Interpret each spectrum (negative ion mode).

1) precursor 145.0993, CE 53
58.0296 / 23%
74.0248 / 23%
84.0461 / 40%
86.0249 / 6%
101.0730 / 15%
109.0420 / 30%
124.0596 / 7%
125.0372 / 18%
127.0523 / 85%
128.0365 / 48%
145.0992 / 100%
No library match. Formula: undetermined. The spectrum may be mixed. Observed at 12.3 min.

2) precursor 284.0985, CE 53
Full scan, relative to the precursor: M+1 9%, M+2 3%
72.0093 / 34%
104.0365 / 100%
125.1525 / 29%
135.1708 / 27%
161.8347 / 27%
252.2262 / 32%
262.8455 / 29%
Ion formula probably C9H18NO9-. This scan alone may not settle the call. Some main peaks are unassigned, so the spectrum may be mixed. Observed at 12.3 min.

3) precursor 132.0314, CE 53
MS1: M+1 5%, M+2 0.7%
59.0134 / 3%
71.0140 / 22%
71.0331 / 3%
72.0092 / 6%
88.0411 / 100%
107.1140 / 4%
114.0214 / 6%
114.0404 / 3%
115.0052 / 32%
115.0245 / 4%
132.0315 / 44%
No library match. Formula: undetermined. Losses from the precursor: NH3 to 115.0052, CO2 to 88.0411. Observed at 12.3 min.

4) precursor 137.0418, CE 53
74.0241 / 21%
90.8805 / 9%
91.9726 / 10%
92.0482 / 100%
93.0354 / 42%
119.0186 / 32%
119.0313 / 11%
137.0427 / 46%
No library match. Formula: undetermined. Losses from the precursor: H2O to 119.0313. Observed at 12.3 min.

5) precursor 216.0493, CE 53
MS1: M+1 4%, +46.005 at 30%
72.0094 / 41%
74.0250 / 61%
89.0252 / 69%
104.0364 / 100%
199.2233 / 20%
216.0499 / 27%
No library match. Formula: undetermined. Observed at 12.3 min.

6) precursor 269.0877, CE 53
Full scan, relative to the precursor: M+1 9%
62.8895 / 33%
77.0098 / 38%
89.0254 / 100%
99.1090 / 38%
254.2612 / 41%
Ion formula probably C9H17O9-. This scan alone may not settle the call. Some main peaks are unassigned, so the spectrum may be mixed. Observed at 12.4 min.

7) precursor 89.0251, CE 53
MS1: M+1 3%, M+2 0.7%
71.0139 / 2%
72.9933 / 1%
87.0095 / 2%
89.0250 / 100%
Ion C3H5O3-, likely [M-H]- of C3H6O3; structure open. Observed at 12.4 min.
Structure candidates for C3H6O3 [M-H]-, most likely first: Lactic acid, CC(O)C(=O)O: 17% | 1,1-dihydroxypropan-2-one, CC(=O)C(O)O: 8% | Dihydroxyacetone, O=C(CO)CO: 6% | prop-2-ene-1,1,2-triol, C=C(O)C(O)O: 5% | 3,3-dihydroxypropanal, O=CCC(O)O: 4% | none of these: 60%
Fragment ions: 89.0250 C3H5O3- (precursor) | 72.9933 C2HO3- (CH4 lost) | 71.0139 C3H3O2- (H2O lost)

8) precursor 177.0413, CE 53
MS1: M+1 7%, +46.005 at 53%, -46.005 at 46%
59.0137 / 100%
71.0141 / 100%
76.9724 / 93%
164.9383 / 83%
Ion formula probably C7H5N4O2-. Observed at 12.4 min.

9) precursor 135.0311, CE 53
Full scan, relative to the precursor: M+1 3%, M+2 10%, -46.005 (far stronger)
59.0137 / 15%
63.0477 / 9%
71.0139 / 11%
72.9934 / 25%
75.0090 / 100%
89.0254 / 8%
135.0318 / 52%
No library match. Formula: undetermined. Observed at 12.5 min.

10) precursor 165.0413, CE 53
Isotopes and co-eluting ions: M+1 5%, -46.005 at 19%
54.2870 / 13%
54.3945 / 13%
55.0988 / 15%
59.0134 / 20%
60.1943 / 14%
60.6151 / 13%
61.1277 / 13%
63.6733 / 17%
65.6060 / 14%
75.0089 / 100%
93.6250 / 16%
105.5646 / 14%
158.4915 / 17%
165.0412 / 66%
Composition C5H9O6-; not identified further. Observed at 12.5 min.

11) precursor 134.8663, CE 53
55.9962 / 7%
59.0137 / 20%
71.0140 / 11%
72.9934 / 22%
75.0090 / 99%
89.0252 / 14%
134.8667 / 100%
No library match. Formula: undetermined. The spectrum may be mixed. Observed at 12.5 min.

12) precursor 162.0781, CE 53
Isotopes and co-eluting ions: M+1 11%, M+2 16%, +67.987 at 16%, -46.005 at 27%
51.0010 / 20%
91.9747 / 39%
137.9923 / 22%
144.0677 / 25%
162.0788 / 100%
Ion formula probably C7H8N5-. Observed at 12.5 min.

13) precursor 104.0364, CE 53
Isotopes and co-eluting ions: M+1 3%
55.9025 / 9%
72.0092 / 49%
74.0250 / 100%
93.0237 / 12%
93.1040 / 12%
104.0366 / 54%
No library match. Formula: undetermined. Observed at 12.5 min.

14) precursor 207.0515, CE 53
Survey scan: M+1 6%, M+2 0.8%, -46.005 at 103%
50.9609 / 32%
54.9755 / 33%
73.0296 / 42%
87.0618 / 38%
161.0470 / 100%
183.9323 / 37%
Ion formula probably C7H11O7-. This scan alone may not settle the call. Observed at 12.5 min.
Fragment ions: 161.0470 C6H9O5- (CH2O2 lost) | 73.0296 C3H5O2- (C4H6O5 lost)

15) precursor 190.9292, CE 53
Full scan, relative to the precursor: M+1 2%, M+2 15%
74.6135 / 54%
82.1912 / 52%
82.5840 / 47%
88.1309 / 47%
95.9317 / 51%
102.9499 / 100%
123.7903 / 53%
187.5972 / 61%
Reads as inorganic or metal-containing ion. This scan alone may not settle the call. Observed at 12.5 min.

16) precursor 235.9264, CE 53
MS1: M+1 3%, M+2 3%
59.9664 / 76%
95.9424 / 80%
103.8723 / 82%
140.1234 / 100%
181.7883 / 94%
Reads as inorganic or metal-containing ion. Observed at 12.5 min.

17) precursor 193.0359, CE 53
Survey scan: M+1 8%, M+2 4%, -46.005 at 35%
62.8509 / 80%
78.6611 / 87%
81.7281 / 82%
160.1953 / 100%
Ion formula probably C6H9O7-. Another ion of the same compound would help confirm this. Some main peaks are unassigned, so the spectrum may be mixed. Observed at 12.6 min.

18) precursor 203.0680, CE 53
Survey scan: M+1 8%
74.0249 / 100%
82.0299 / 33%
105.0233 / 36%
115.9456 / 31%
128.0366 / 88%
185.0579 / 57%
Ion C7H11N2O5-, likely [M-H]- of C7H12N2O5; structure open. Class: Carboxylic acids and derivatives. Observed at 12.6 min.
Structure candidates for C7H12N2O5 [M-H]-, most likely first: Glutamylglycine, NC(CCC(=O)NCC(=O)O)C(=O)O: 23% | NC(CCC(=O)O)C(=O)NCC(=O)O: 3% | none of these: 74%
Fragment ions: 185.0579 C7H9N2O4- (H2O lost) | 128.0366 C5H6NO3- (C2H5NO2 lost) | 82.0299 C4H4NO- (C3H7NO4 lost) | 74.0249 C2H4NO2- (C5H7NO3 lost)

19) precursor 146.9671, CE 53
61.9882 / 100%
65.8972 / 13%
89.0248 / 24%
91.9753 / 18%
Reads as inorganic or metal-containing ion. This scan alone may not settle the call. The spectrum may be mixed. Observed at 12.6 min.

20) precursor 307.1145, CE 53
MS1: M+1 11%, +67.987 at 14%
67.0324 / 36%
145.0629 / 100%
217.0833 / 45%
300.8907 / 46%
Ion formula probably C11H19N2O8-. Observed at 12.6 min.
Structure candidates for C11H20N2O8 [M-H]-, most likely first: NC(=O)CCC(NCC1(O)OCC(O)C(O)C1O)C(=O)O: 12% | NC(C=O)CNC(=O)COC1OC(CO)C(O)C(O)C1O: 4% | none of these: 84%
Fragment ions: 217.0833 C8H13N2O5- (C3H6O3 lost) | 145.0629 C5H9N2O3- (C6H10O5 lost)

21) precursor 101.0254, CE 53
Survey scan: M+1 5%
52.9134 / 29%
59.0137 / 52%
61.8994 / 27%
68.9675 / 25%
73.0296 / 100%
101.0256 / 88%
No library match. Formula: undetermined. Observed at 12.6 min.

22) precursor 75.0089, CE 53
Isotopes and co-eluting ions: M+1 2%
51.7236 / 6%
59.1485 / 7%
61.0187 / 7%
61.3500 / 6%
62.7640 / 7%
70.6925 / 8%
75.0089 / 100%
Ion formula probably C2H3O3-. Possibly formed in the source. Observed at 12.6 min.

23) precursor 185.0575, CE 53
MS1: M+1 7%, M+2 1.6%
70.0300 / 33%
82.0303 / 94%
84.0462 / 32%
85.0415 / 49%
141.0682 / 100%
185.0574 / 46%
Ion C7H9N2O4-, likely [M-H]- of C7H10N2O4; structure open. Observed at 12.6 min.
Structure candidates for C7H10N2O4 [M-H]-, most likely first: aspartyl-alanyl-diketopiperazine, CC1NC(=O)C(CC(=O)O)NC1=O: 7% | O=C(O)CCC1NC(=O)CNC1=O: 3% | none of these: 90%
Fragment ions: 185.0574 C7H9N2O4- (precursor) | 141.0682 C6H9N2O2- (CO2 lost) | 85.0415 C3H5N2O- (C4H4O3 lost) | 84.0462 C4H6NO- (C3H3NO3 lost) | 82.0303 C4H4NO- (C3H5NO3 lost) | 70.0300 C3H4NO- (C4H5NO3 lost)

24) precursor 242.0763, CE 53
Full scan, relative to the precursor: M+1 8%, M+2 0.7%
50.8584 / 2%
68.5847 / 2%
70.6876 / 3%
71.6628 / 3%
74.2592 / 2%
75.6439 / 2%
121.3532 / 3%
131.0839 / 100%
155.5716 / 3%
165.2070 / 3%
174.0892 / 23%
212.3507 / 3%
Ion formula probably C7H13N3NaO5-. Another ion of the same compound would help confirm this. Observed at 12.7 min.
Fragment ions: 174.0892 C6H12N3O3- (CHNaO2 lost) | 131.0839 C5H11N2O2- (C2H2NNaO3 lost)

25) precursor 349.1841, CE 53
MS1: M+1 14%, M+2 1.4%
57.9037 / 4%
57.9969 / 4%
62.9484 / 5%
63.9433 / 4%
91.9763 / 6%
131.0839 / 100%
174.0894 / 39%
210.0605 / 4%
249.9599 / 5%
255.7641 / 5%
Composition C12H25N6O6-; not identified further. This scan alone may not settle the call. Observed at 12.7 min.
Fragment ions: 174.0894 C6H12N3O3- (C6H13N3O3 lost) | 131.0839 C5H11N2O2-

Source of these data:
Sample origin: Rattus norvegicus
Mass spectrometer: Thermo Q Exactive Orbitrap
This injection: time: 3 weeks treatment; health: control (group housed); treatment: vehicle (saline); material: serum; chromatography: HILIC; SeQuant ZIC-HILIC (150 x 2.1mm,5um); group: Control
Data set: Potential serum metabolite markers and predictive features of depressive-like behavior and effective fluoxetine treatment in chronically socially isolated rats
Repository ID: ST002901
